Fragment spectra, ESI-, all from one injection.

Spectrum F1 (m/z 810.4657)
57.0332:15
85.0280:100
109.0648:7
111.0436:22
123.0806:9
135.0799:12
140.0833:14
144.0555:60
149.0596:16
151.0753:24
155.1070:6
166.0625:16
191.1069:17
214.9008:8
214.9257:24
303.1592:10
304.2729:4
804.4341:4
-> Tentatively Telithromycin, CCC1OC(=O)C(C)C(=O)C(C)C(OC2OC(C)CC(N(C)C)C2O)C(C)(OC)CC(C)C(=O)C(C)C2N(CCCCn3cnc(-c4cccnc4)c3)C(=O)OC12C (C43H65N5O10, [M-H]-). Class: Organooxygen compounds.
Chance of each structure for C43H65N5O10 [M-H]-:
  Telithromycin, CCC1OC(=O)C(C)C(=O)C(C)C(OC2OC(C)CC(N(C)C)C2O)C(C)(OC)CC(C)C(=O)C(C)C2N(CCCCn3cnc(-c4cccnc4)c3)C(=O)OC12C: 63%
  CCC1OC(=O)C(C)C(=O)C(C)C(OC2OC(C)CC(N(C)C)C2O)C(C)(O)CC(C)C(=O)C(C)(C)C2N(CCCCn3cnc(-c4cccnc4)c3)C(=O)OC12C: 6%
  CCC1OC(=O)C(C)C(=O)C(C)C(OC2OC(C)CC(N(C)CC)C2O)C(C)(OC)CC(C)C(=O)C(C)C2N(CCCn3cnc(-c4cccnc4)c3)C(=O)OC12C: 6%
  CCC1OC(=O)C(C)C(=O)C(C)C(OC2OC(C)CC(N(C)C)C2O)C(C)(OC)CC(C)C(=O)C(C)C2N(CCCCn3cnc(-c4ccncc4)c3)C(=O)OC12C: 5%
  none of these: 20%
Peak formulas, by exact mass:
  111.0436 = C4H5N3O-•
  123.0806 = C8H11O-
  135.0799 = C7H9N3-•
  140.0833 = C6H10N3O-
  149.0596 = C7H7N3O-•
  151.0753 = C7H9N3O-•
  155.1070 = C9H15O2-
  166.0625 = C7H8N3O2-
  191.1069 = C12H15O2-

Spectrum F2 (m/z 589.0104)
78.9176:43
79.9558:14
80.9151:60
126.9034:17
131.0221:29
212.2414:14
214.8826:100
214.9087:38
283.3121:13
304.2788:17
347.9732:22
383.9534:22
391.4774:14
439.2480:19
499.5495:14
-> Reads as inorganic or metal-containing ion.

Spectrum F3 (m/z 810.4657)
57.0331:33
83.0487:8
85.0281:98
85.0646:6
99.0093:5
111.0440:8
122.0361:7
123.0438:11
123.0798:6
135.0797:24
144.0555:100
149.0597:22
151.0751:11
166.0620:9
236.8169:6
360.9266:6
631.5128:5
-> Tentatively Telithromycin, CCC1OC(=O)C(C)C(=O)C(C)C(OC2OC(C)CC(N(C)C)C2O)C(C)(OC)CC(C)C(=O)C(C)C2N(CCCCn3cnc(-c4cccnc4)c3)C(=O)OC12C (C43H65N5O10, [M-H]-). Class: Organooxygen compounds.
Chance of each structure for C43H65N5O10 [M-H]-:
  Telithromycin, CCC1OC(=O)C(C)C(=O)C(C)C(OC2OC(C)CC(N(C)C)C2O)C(C)(OC)CC(C)C(=O)C(C)C2N(CCCCn3cnc(-c4cccnc4)c3)C(=O)OC12C: 64%
  CCC1OC(=O)C(C)C(=O)C(C)C(OC2OC(C)CC(N(C)C)C2O)C(C)(O)CC(C)C(=O)C(C)(C)C2N(CCCCn3cnc(-c4cccnc4)c3)C(=O)OC12C: 6%
  CCC1OC(=O)C(C)C(=O)C(C)C(OC2OC(C)CC(N(C)CC)C2O)C(C)(OC)CC(C)C(=O)C(C)C2N(CCCn3cnc(-c4cccnc4)c3)C(=O)OC12C: 6%
  CCC1OC(=O)C(C)C(=O)C(C)C(OC2OC(C)CC(N(C)C)C2O)C(C)(OC)CC(C)C(=O)C(C)C2N(CCCCn3cnc(-c4ccncc4)c3)C(=O)OC12C: 5%
  none of these: 19%
Peak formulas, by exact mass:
  99.0093 = C4H3O3-
  122.0361 = C5H4N3O-
  123.0438 = C5H5N3O-•
  135.0797 = C7H9N3-•
  149.0597 = C7H7N3O-•
  151.0751 = C7H9N3O-•
  166.0620 = C7H8N3O2-

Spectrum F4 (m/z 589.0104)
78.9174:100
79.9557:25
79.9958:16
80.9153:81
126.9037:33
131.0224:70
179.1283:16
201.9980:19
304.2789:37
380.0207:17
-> Reads as inorganic or metal-containing ion.

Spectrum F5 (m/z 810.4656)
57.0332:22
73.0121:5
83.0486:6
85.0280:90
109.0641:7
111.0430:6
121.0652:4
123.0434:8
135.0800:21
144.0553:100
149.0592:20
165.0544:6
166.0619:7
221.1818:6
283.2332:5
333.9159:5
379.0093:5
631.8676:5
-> Tentatively Telithromycin, CCC1OC(=O)C(C)C(=O)C(C)C(OC2OC(C)CC(N(C)C)C2O)C(C)(OC)CC(C)C(=O)C(C)C2N(CCCCn3cnc(-c4cccnc4)c3)C(=O)OC12C (C43H65N5O10, [M-H]-). Class: Organooxygen compounds.
Chance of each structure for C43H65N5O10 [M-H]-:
  Telithromycin, CCC1OC(=O)C(C)C(=O)C(C)C(OC2OC(C)CC(N(C)C)C2O)C(C)(OC)CC(C)C(=O)C(C)C2N(CCCCn3cnc(-c4cccnc4)c3)C(=O)OC12C: 63%
  CCC1OC(=O)C(C)C(=O)C(C)C(OC2OC(C)CC(N(C)C)C2O)C(C)(O)CC(C)C(=O)C(C)(C)C2N(CCCCn3cnc(-c4cccnc4)c3)C(=O)OC12C: 6%
  CCC1OC(=O)C(C)C(=O)C(C)C(OC2OC(C)CC(N(C)CC)C2O)C(C)(OC)CC(C)C(=O)C(C)C2N(CCCn3cnc(-c4cccnc4)c3)C(=O)OC12C: 6%
  CCC1OC(=O)C(C)C(=O)C(C)C(OC2OC(C)CC(N(C)C)C2O)C(C)(OC)CC(C)C(=O)C(C)C2N(CCCCn3cnc(-c4ccncc4)c3)C(=O)OC12C: 5%
  none of these: 20%
Peak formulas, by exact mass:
  121.0652 = C8H9O-
  135.0800 = C7H9N3-•
  149.0592 = C7H7N3O-•
  166.0619 = C7H8N3O2-

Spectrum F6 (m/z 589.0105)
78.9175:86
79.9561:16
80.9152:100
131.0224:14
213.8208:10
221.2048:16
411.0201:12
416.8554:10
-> Reads as inorganic or metal-containing ion.

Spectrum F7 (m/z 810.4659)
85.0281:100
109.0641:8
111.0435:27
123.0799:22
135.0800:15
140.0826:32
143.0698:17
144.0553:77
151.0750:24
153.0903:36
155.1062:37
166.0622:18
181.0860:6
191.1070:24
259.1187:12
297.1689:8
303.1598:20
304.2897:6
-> Tentatively Telithromycin, CCC1OC(=O)C(C)C(=O)C(C)C(OC2OC(C)CC(N(C)C)C2O)C(C)(OC)CC(C)C(=O)C(C)C2N(CCCCn3cnc(-c4cccnc4)c3)C(=O)OC12C (C43H65N5O10, [M-H]-). Class: Organooxygen compounds.
Chance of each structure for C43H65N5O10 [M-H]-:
  Telithromycin, CCC1OC(=O)C(C)C(=O)C(C)C(OC2OC(C)CC(N(C)C)C2O)C(C)(OC)CC(C)C(=O)C(C)C2N(CCCCn3cnc(-c4cccnc4)c3)C(=O)OC12C: 55%
  CCC1OC(=O)C(C)C(=O)C(C)C(OC2OC(C)CC(N(C)CC)C2O)C(C)(OC)CC(C)C(=O)C(C)C2N(CCCn3cnc(-c4cccnc4)c3)C(=O)OC12C: 6%
  CCC1OC(=O)C(C)C(=O)C(C)C(OC2OC(C)CC(N(C)C)C2O)C(C)(OC)CC(C)C(=O)C(C)C2N(CCCCn3cnc(-c4ccncc4)c3)C(=O)OC12C: 5%
  CCC1OC(=O)C(C)C(=O)C(C)C(OC2OC(C)CC(N(C)C)C2O)C(C)(OC)CC(C)C(=O)CC2N(CCCCn3cnc(-c4ccncc4)c3)C(=O)OC12CC: 4%
  none of these: 30%
Peak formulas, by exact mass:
  111.0435 = C4H5N3O-•
  123.0799 = C6H9N3-•
  135.0800 = C7H9N3-•
  140.0826 = C6H10N3O-
  151.0750 = C7H9N3O-•
  153.0903 = C7H11N3O-•
  166.0622 = C7H8N3O2-
  191.1070 = C12H15O2-
  259.1187 = C12H19O6-
  303.1598 = C18H23O4-

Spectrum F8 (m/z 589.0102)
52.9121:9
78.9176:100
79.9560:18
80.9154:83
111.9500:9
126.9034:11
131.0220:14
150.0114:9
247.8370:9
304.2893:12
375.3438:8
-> Reads as inorganic or metal-containing ion.
